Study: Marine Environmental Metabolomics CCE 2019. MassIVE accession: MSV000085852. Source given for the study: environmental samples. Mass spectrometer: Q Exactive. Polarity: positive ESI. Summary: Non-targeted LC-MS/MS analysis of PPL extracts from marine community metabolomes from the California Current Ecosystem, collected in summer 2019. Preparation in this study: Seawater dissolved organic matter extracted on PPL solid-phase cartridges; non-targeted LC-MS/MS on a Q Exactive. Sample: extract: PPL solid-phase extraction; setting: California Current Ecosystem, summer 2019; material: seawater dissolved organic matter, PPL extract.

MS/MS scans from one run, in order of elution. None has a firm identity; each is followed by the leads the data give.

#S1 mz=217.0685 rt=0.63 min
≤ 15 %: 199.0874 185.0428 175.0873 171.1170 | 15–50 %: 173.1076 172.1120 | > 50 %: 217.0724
Ion formula probably C7H14NaO6+. This scan alone may not settle the call.

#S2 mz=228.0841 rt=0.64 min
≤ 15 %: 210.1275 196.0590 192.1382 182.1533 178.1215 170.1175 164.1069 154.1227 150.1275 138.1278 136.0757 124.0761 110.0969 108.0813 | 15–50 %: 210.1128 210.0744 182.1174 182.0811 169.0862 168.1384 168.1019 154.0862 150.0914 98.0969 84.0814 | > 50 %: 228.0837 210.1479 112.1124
Ion formula C8H15NNaO5+; adduct and structure open. This scan alone may not settle the call.

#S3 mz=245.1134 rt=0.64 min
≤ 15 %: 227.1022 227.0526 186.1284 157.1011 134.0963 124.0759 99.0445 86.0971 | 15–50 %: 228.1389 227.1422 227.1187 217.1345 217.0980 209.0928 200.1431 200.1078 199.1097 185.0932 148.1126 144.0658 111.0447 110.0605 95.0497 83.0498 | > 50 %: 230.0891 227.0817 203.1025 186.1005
Ion C10H17N2O5+, likely [M+H]+ of C10H16N2O5; structure open.
Possible structures for C10H16N2O5 [M+H]+ (probability): palythine, COC1C(=N)CC(O)(CO)CC1=NCC(=O)O: 0.40; none of these: 0.60
Peaks: m/z 209.0928 C10H13N2O3+ (loss of 2 H2O); m/z 203.1025 C8H15N2O4+ (loss of C2H2O); m/z 185.0932 C8H13N2O3+ (loss of C2H4O2); m/z 144.0658 C6H10NO3+ (loss of C4H7NO2); m/z 134.0963 C9H12N+ (loss of CH5NO5); m/z 124.0759 C7H10NO+ (loss of C3H7NO4); m/z 111.0447 C6H7O2+ (loss of C4H10N2O3); m/z 110.0605 C6H8NO+ (loss of C4H9NO4); m/z 99.0445 C5H7O2+ (loss of C5H10N2O3); m/z 95.0497 C6H7O+ (loss of C4H10N2O4); m/z 86.0971 C5H12N+ (loss of C5H5NO5); m/z 83.0498 C5H7O+ (loss of C5H10N2O4)
